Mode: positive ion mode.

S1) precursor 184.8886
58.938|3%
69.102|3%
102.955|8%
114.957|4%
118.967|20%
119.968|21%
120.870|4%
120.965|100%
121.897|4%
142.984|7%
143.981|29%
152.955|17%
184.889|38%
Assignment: Reads as inorganic or metal-containing ion. RT = 510 s

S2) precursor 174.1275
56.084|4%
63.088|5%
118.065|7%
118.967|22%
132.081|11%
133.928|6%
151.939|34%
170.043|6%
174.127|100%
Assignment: Tentative composition C12H16N+. This scan alone may not settle the call. RT = 515 s

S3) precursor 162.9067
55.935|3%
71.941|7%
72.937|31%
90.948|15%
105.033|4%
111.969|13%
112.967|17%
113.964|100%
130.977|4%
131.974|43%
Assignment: Reads as inorganic or metal-containing ion. RT = 515 s

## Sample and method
Organism or sample type: Rattus
Mass spectrometer: Q Exactive
Preparation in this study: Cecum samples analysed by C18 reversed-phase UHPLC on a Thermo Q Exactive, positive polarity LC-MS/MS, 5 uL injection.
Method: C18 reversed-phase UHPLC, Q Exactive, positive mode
Material: cecum
Study: SEED - Rat Cecum
Tags: SEED, CMI, rat, cecum
MassIVE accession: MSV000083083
